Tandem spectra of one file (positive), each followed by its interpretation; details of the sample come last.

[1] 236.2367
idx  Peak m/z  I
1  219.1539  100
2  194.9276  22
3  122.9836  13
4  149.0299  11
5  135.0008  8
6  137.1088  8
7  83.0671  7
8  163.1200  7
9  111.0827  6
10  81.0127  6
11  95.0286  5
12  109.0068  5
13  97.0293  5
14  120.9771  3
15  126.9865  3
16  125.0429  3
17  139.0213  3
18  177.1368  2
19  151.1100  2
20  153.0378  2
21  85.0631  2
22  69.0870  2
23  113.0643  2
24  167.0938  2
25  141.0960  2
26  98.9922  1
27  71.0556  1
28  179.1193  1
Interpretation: Best ion formula, uncertain: C16H30N+. Another ion of the same compound would help confirm this. Some main peaks are unassigned, so the spectrum may be mixed. RT = 20.1 min

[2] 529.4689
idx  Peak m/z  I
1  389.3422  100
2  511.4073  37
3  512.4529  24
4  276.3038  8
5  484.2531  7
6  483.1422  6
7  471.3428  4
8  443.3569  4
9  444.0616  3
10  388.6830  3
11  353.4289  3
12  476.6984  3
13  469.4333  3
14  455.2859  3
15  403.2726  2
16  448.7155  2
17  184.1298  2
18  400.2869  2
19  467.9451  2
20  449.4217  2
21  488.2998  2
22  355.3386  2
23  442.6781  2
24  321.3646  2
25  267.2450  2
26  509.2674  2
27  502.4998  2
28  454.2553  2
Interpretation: Best ion formula, uncertain: C32H62N2NaO2+. Another ion of the same compound would help confirm this. RT = 19.7 min

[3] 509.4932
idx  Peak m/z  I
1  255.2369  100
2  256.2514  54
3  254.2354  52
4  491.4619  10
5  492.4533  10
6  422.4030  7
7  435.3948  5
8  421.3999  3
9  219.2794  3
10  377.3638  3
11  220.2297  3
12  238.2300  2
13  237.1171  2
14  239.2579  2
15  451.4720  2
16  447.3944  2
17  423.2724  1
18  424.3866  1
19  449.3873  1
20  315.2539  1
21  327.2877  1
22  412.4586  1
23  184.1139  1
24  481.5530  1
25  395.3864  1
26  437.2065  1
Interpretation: Best ion formula, uncertain: C32H63N2O2+. What was isolated is the M+2 isotope of that ion. RT = 19.8 min

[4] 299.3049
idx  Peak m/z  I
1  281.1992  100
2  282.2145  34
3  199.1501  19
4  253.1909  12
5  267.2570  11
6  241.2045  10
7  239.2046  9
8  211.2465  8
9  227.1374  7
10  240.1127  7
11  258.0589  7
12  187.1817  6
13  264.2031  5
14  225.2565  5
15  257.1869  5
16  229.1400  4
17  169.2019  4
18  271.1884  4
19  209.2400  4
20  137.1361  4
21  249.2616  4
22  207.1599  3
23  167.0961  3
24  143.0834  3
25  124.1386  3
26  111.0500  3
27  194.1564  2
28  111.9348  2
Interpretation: Best ion formula, uncertain: C18H39N2O+. A better scan would help confirm this. RT = 19.6 min

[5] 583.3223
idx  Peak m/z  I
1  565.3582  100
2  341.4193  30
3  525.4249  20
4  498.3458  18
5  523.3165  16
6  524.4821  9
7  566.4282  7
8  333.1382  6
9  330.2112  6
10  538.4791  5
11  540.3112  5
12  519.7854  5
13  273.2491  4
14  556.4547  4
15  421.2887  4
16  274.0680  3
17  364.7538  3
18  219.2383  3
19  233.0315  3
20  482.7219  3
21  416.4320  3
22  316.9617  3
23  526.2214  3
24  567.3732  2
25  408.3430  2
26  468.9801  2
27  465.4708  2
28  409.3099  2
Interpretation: Best ion formula, uncertain: C32H48NaO8+. A better scan would help confirm this. Some main peaks are unassigned, so the spectrum may be mixed. RT = 19.8 min

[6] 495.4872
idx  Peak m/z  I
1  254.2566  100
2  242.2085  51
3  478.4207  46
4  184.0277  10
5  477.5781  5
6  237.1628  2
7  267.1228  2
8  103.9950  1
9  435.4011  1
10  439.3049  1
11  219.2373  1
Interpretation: Best ion formula, uncertain: C31H63N2O2+. A better scan would help confirm this. Some main peaks are unassigned, so the spectrum may be mixed. RT = 20.0 min

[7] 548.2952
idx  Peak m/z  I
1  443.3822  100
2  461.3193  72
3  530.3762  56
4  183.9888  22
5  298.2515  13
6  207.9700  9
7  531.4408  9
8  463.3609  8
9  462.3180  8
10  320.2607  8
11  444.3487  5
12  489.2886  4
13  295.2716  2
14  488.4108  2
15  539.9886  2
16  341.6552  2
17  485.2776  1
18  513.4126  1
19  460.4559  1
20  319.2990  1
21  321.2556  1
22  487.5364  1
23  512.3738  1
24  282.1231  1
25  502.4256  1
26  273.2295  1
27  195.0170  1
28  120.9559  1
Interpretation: Ion formula C24H48NNaO9P+; adduct and structure open. A better scan would help confirm this. Some main peaks are unassigned, so the spectrum may be mixed. RT = 20.1 min

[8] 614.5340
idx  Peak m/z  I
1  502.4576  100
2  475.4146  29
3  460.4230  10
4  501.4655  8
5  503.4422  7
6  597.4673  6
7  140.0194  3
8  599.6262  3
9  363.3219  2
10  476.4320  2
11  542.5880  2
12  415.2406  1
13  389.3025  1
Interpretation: Best ion formula, uncertain: C36H72NO6+. A better scan would help confirm this. RT = 19.6 min

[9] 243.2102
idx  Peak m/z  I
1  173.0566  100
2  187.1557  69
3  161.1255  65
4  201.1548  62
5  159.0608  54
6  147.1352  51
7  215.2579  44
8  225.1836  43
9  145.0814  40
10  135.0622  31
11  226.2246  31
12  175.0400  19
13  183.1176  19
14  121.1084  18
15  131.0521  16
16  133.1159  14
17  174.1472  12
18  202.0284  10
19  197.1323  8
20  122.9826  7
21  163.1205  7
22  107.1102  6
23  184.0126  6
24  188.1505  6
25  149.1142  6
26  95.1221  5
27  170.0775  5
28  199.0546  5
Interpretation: Ion formula C18H27+; adduct and structure open. A better scan would help confirm this. Some main peaks are unassigned, so the spectrum may be mixed. RT = 19.4 min

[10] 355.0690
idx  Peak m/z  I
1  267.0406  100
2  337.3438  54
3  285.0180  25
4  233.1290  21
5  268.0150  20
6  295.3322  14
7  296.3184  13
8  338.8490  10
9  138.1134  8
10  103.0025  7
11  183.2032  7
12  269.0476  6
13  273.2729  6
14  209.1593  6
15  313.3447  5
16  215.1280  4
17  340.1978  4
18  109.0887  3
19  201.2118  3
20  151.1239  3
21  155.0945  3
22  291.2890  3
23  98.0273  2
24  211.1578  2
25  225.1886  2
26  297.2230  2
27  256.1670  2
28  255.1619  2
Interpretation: Reads as siloxane background ion. A better scan would help confirm this. RT = 20.3 min

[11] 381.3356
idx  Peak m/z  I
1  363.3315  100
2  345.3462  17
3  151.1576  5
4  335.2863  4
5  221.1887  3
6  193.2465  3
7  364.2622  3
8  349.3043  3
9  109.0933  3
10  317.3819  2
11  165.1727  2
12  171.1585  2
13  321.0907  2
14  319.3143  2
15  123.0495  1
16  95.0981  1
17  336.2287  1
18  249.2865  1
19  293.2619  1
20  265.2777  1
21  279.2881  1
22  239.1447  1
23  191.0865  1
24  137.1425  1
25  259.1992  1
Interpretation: Ion formula C24H45O3+; adduct and structure open. A better scan would help confirm this. Some main peaks are unassigned, so the spectrum may be mixed. RT = 20.3 min

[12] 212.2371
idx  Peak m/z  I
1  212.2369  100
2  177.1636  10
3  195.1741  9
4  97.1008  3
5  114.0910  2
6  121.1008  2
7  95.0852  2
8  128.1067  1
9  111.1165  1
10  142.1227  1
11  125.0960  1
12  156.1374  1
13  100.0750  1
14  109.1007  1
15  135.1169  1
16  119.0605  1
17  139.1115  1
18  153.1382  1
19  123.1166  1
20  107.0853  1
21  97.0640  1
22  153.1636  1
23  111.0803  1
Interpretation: Small ions: 153.1636 C11H21+, 111.1165 C8H15+, 97.1008 C7H13+. Formula: undetermined. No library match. RT = 20.0 min

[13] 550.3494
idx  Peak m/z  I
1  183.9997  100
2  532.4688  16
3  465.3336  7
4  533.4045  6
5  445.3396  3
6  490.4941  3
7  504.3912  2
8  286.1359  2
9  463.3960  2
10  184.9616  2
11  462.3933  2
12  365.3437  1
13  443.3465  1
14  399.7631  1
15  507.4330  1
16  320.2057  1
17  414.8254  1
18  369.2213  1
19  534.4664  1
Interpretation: Best ion formula, uncertain: C27H53NO8P+. RT = 20.2 min

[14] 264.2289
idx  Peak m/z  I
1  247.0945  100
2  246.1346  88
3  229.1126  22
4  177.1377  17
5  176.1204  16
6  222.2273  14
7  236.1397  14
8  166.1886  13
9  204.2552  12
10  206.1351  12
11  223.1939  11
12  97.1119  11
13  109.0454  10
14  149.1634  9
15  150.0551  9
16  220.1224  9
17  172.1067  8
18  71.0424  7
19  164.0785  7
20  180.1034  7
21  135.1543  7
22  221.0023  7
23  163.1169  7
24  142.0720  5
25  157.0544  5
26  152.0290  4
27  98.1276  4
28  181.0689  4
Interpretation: Best ion formula, uncertain: C15H31NNaO+. Another ion of the same compound would help confirm this. RT = 20.1 min

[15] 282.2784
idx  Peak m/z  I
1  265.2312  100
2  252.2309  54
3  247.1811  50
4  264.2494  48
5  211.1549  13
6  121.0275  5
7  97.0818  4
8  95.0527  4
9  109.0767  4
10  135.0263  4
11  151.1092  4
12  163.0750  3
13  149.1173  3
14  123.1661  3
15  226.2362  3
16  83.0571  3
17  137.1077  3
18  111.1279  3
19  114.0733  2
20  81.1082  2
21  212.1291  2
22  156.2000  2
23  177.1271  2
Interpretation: Best ion formula, uncertain: C18H36NO+. RT = 19.5 min

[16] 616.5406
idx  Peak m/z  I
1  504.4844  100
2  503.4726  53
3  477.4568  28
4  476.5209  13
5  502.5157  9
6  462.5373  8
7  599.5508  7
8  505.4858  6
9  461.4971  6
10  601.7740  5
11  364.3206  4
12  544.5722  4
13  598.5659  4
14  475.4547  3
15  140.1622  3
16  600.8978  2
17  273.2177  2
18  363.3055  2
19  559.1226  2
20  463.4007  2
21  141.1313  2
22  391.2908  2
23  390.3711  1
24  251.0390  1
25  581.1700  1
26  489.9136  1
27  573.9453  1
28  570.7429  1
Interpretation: Reads as inorganic or metal-containing ion. A better scan would help confirm this. RT = 19.9 min

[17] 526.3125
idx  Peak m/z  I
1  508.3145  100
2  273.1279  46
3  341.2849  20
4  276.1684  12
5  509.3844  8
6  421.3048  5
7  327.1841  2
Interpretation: Best ion formula, uncertain: C24H49NO9P+. A better scan would help confirm this. Some main peaks are unassigned, so the spectrum may be mixed. RT = 19.9 min

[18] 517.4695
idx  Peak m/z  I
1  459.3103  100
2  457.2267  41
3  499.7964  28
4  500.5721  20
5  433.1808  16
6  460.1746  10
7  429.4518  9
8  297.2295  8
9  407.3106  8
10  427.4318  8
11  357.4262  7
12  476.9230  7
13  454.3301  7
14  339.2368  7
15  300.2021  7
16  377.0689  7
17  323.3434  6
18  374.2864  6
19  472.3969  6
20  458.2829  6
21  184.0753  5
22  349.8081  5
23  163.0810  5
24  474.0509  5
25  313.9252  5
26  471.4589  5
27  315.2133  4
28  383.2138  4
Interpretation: Best ion formula, uncertain: C31H62N2NaO2+. Another ion of the same compound would help confirm this. Some main peaks are unassigned, so the spectrum may be mixed. RT = 20.2 min

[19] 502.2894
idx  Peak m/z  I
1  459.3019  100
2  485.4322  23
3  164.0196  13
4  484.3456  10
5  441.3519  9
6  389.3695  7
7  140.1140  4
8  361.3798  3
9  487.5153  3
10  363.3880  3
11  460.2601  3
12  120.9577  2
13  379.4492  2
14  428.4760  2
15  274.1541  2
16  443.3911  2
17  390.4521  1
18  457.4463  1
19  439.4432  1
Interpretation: Ion formula C23H46NNaO7P+; adduct and structure open. A better scan would help confirm this. Some main peaks are unassigned, so the spectrum may be mixed. RT = 19.9 min

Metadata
Organism or sample type: Homo sapiens
Mass spectrometer: LTQ Orbitrap Velos
Preparation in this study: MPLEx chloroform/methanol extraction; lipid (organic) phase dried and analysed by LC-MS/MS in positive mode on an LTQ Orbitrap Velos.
Material: Calu-3 2B4 cells
Treatment: MERS-CoV delta35 mutant infection
Time: 3 hours
Method: lipidomics, positive mode
Data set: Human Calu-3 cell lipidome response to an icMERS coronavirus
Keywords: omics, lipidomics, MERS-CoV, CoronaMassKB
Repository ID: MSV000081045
